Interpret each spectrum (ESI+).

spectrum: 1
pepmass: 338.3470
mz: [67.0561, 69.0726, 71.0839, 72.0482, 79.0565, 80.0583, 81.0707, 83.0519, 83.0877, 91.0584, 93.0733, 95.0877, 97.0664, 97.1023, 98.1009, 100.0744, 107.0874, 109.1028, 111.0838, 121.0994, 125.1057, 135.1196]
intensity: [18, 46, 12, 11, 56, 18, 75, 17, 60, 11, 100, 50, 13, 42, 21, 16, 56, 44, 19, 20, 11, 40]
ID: Fragments with one fitting formula: 97.1023 C7H13+, 81.0707 C6H9+. Formula: undetermined. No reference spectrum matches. It comes off at 11.9 min.

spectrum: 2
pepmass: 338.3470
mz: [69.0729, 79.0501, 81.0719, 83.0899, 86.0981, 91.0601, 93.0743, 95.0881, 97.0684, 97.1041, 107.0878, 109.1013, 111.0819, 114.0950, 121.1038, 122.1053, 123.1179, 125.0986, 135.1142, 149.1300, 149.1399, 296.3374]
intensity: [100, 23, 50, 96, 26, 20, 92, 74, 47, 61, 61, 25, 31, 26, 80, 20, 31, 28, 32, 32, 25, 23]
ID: Fragments with one fitting formula: 123.1179 C9H15+, 111.0819 C7H11O+, 109.1013 C8H13+. Formula: undetermined. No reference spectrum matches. It comes off at 11.9 min.

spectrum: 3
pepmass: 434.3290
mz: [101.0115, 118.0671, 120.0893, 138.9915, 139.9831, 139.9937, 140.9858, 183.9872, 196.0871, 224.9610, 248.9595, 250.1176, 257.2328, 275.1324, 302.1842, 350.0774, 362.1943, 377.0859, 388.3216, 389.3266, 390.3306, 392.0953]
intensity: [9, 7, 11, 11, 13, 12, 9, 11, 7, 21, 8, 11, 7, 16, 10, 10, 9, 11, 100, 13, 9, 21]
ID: Best ion formula, uncertain: C26H44NO4+. It comes off at 11.9 min.

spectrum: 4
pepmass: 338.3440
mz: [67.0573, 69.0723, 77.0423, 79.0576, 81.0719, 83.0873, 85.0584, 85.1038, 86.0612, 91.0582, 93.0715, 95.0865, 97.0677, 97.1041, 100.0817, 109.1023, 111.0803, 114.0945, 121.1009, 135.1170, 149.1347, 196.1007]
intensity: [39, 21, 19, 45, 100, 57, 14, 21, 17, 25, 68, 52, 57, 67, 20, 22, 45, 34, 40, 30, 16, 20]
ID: C22H44NO+; most likely C22H43NO as [M+H]+. No structure assigned. Some main peaks are unassigned, so the spectrum may be mixed. It comes off at 12.0 min.

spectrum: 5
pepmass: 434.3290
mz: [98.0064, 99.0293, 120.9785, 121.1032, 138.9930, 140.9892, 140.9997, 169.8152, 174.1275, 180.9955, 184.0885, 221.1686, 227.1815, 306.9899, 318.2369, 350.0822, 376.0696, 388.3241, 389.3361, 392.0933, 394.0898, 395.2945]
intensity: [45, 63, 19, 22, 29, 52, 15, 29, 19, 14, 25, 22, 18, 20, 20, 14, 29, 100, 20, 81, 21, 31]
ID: Best ion formula, uncertain: C26H44NO4+. Some main peaks are unassigned, so the spectrum may be mixed. It comes off at 12.0 min.

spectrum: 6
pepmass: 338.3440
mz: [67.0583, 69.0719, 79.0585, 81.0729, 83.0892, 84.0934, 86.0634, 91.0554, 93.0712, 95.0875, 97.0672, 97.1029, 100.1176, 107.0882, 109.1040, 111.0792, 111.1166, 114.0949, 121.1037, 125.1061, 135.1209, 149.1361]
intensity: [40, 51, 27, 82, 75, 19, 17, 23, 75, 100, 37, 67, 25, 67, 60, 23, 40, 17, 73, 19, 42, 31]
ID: The ion is C22H44NO+. Some main peaks are unassigned, so the spectrum may be mixed. It comes off at 12.0 min.

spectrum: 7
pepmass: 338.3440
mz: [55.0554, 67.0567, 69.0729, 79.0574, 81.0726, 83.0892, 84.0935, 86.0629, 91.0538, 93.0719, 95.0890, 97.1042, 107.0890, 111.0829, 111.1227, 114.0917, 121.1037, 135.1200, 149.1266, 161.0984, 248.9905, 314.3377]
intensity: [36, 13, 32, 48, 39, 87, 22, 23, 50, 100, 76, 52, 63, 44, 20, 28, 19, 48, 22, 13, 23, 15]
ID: C22H44NO+; most likely C22H43NO as [M+H]+. No structure assigned. Some main peaks are unassigned, so the spectrum may be mixed. It comes off at 12.0 min.

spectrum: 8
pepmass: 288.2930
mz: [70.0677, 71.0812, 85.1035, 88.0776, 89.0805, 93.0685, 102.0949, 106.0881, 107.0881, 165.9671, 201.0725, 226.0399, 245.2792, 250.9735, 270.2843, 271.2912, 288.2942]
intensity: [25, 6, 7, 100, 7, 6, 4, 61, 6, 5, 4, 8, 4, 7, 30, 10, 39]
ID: Best ion formula, uncertain: C17H38NO2+. A better scan would help confirm this. Some main peaks are unassigned, so the spectrum may be mixed. It comes off at 12.0 min.

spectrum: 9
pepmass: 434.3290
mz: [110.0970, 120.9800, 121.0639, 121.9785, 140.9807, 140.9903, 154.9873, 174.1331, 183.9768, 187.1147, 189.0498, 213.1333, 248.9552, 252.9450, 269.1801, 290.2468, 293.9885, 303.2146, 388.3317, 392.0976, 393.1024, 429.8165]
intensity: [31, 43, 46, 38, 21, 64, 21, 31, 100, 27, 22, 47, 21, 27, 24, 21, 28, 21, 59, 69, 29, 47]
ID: Best ion formula, uncertain: C26H44NO4+. A better scan would help confirm this. Some main peaks are unassigned, so the spectrum may be mixed. It comes off at 12.0 min.

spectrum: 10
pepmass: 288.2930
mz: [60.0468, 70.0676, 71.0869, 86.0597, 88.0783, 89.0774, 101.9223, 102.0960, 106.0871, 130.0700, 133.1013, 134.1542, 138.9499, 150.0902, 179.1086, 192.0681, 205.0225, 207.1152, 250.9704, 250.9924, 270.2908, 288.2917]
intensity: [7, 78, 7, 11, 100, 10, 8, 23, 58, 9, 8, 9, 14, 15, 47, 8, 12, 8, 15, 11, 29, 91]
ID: Best ion formula, uncertain: C17H38NO2+. Some main peaks are unassigned, so the spectrum may be mixed. It comes off at 12.0 min.

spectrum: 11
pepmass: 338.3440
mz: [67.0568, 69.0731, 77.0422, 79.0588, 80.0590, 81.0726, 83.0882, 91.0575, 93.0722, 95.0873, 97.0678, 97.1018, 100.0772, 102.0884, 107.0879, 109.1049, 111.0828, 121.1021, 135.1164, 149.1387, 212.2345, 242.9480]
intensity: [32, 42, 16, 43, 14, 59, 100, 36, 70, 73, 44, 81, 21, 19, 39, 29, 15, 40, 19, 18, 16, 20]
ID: C22H44NO+; most likely C22H43NO as [M+H]+. No structure assigned. Some main peaks are unassigned, so the spectrum may be mixed. It comes off at 12.0 min.

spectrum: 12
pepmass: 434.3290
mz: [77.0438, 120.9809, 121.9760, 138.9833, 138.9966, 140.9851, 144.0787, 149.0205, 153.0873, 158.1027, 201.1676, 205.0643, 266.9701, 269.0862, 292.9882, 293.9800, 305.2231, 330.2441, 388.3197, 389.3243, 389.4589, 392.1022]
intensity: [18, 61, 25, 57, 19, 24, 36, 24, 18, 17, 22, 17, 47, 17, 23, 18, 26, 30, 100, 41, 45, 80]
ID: Best ion formula, uncertain: C26H44NO4+. Some main peaks are unassigned, so the spectrum may be mixed. It comes off at 12.0 min.

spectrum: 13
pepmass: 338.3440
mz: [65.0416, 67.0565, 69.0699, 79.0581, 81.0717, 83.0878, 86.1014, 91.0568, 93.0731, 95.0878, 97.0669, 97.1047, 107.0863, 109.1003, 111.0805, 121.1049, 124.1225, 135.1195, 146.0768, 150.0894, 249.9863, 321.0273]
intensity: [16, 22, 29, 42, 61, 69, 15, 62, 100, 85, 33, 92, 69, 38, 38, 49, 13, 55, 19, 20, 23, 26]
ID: The ion is C22H44NO+. Some main peaks are unassigned, so the spectrum may be mixed. It comes off at 12.0 min.

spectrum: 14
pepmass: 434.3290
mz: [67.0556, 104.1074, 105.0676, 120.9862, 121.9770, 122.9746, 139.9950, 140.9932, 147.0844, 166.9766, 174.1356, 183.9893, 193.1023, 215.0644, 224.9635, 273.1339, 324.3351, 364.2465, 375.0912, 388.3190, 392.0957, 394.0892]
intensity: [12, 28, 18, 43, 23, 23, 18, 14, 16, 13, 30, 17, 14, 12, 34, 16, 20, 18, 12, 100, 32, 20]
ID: Best ion formula, uncertain: C26H44NO4+. A better scan would help confirm this. Some main peaks are unassigned, so the spectrum may be mixed. It comes off at 12.0 min.

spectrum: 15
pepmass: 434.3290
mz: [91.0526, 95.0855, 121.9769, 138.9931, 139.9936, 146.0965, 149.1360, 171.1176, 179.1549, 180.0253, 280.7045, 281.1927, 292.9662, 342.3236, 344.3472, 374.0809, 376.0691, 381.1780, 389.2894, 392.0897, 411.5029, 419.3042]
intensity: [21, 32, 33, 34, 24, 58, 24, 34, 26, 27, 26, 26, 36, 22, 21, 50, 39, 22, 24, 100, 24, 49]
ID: Best ion formula, uncertain: C26H44NO4+. A better scan would help confirm this. Some main peaks are unassigned, so the spectrum may be mixed. It comes off at 12.0 min.

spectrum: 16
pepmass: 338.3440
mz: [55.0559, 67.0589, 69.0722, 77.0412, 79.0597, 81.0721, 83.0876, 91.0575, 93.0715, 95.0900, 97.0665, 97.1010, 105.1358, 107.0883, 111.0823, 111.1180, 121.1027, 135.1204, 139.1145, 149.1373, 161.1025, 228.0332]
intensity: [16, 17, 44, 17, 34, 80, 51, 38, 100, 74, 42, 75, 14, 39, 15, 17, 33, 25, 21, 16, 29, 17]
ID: The ion is C22H44NO+. Some main peaks are unassigned, so the spectrum may be mixed. It comes off at 12.0 min.

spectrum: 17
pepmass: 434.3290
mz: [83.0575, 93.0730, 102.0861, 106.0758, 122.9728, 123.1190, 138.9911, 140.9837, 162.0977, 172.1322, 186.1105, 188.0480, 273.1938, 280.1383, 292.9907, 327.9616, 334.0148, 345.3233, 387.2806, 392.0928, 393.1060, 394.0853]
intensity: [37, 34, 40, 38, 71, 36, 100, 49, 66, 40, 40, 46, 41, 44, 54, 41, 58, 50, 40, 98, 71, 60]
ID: Best ion formula, uncertain: C26H44NO4+. Some main peaks are unassigned, so the spectrum may be mixed. It comes off at 12.1 min.

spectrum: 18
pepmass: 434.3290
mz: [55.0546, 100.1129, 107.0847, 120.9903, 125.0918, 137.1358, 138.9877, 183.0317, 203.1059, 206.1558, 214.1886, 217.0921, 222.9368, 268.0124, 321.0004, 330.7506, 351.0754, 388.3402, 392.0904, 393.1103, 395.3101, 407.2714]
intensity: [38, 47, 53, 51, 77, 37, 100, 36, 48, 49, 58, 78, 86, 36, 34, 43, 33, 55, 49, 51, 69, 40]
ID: Best ion formula, uncertain: C26H44NO4+. A better scan would help confirm this. Some main peaks are unassigned, so the spectrum may be mixed. It comes off at 12.1 min.

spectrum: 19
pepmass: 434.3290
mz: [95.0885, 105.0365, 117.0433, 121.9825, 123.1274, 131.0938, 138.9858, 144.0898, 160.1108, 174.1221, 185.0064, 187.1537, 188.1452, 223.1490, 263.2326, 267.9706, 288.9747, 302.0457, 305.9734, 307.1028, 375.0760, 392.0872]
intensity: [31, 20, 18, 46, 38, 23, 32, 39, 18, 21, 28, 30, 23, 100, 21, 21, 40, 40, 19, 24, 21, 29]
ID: Best ion formula, uncertain: C26H44NO4+. Some main peaks are unassigned, so the spectrum may be mixed. It comes off at 12.1 min.

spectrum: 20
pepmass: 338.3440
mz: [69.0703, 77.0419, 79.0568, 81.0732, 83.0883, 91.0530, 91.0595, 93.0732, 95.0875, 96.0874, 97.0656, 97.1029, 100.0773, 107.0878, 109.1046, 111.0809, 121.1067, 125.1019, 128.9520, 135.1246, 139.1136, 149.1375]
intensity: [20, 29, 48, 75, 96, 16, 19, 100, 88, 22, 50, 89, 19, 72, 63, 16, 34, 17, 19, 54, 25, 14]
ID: C22H44NO+; most likely C22H43NO as [M+H]+. No structure assigned. Some main peaks are unassigned, so the spectrum may be mixed. It comes off at 12.1 min.

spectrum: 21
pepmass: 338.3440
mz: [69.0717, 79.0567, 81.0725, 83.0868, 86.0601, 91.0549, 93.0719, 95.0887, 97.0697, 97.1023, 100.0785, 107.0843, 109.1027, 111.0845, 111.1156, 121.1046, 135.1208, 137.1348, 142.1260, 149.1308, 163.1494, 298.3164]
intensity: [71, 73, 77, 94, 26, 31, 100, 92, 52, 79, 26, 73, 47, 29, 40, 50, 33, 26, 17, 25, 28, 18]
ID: C22H44NO+; most likely C22H43NO as [M+H]+. No structure assigned. Some main peaks are unassigned, so the spectrum may be mixed. It comes off at 12.1 min.

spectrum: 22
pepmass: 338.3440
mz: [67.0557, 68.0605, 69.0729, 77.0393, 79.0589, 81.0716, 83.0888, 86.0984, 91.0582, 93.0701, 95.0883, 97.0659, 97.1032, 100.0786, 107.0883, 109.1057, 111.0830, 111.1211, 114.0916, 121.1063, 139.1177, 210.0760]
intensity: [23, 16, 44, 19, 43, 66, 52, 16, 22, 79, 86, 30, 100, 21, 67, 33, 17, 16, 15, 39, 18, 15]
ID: C22H44NO+; most likely C22H43NO as [M+H]+. No structure assigned. Some main peaks are unassigned, so the spectrum may be mixed. It comes off at 12.1 min.

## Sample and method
MS platform: Xevo G2 Q-Tof
Preparation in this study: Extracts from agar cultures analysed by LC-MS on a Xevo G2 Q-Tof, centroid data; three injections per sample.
Medium: LB
Run type: medium control
Study: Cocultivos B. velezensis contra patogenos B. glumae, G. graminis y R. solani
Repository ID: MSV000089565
